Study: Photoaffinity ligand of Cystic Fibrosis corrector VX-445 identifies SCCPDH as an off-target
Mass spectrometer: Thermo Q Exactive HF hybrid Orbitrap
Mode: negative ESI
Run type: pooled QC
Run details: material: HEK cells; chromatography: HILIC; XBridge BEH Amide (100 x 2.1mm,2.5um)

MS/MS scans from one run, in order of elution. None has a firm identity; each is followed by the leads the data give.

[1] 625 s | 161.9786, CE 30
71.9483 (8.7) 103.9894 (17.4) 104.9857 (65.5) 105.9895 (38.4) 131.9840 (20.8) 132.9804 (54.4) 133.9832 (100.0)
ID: Reads as inorganic or metal-containing ion.

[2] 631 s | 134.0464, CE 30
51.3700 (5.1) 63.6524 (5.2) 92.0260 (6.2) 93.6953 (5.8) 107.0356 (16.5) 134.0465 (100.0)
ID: Ion C5H4N5-, likely [M-H]- of C5H5N5; structure open. A better scan would help confirm this.
Assigned peaks: 92.0260 = C4H2N3- (CH2N2 lost); 107.0356 = C4H3N4- (HCN lost); 134.0465 = precursor
Ranked candidates for C5H5N5 [M-H]-: Adenine, Nc1nc[nH]c2ncnc1-2, p=39%; none of these, p=61%

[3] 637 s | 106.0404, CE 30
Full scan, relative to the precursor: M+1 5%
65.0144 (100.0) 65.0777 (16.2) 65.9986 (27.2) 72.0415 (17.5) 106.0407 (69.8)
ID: Tentative composition C5H4N3-.
Assigned peaks: 65.0144 = C3HN2- (C2H3N lost); 106.0407 = precursor

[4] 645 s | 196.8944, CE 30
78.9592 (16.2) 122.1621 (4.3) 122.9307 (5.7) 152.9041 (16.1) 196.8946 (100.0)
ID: Reads as inorganic or metal-containing ion.

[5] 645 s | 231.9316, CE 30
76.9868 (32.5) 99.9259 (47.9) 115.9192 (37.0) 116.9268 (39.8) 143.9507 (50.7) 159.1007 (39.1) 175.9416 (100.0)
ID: Reads as inorganic or metal-containing ion.

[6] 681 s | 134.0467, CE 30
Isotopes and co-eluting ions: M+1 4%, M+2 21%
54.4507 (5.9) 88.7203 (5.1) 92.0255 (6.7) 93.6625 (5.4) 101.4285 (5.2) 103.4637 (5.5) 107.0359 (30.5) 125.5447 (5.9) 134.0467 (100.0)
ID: Ion C5H4N5-, likely [M-H]- of C5H5N5; structure open. A better scan would help confirm this.
Assigned peaks: 92.0255 = C4H2N3- (CH2N2 lost); 107.0359 = C4H3N4- (HCN lost); 134.0467 = precursor
Ranked candidates for C5H5N5 [M-H]-: Adenine, Nc1nc[nH]c2ncnc1-2, p=36%; 1H-Pyrazolo[3,4-d]pyrimidin-4-amine, Nc1ncnc2[nH]ncc12, p=5%; none of these, p=59%

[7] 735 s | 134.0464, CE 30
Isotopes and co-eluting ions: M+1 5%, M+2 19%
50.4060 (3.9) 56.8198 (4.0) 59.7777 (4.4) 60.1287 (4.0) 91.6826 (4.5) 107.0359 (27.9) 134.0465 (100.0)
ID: Ion C5H4N5-, likely [M-H]- of C5H5N5; structure open. A better scan would help confirm this.
Assigned peaks: 107.0359 = C4H3N4- (HCN lost); 134.0465 = precursor
Ranked candidates for C5H5N5 [M-H]-: Adenine, Nc1nc[nH]c2ncnc1-2, p=44%; 1H-Pyrazolo[3,4-d]pyrimidin-4-amine, Nc1ncnc2[nH]ncc12, p=11%; none of these, p=45%

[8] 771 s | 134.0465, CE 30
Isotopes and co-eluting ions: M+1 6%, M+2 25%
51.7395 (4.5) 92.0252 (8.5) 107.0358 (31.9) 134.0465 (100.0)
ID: Ion C5H4N5-, likely [M-H]- of C5H5N5; structure open. A better scan would help confirm this.
Assigned peaks: 92.0252 = C4H2N3- (CH2N2 lost); 107.0358 = C4H3N4- (HCN lost); 134.0465 = precursor
Ranked candidates for C5H5N5 [M-H]-: Adenine, Nc1nc[nH]c2ncnc1-2, p=39%; none of these, p=61%
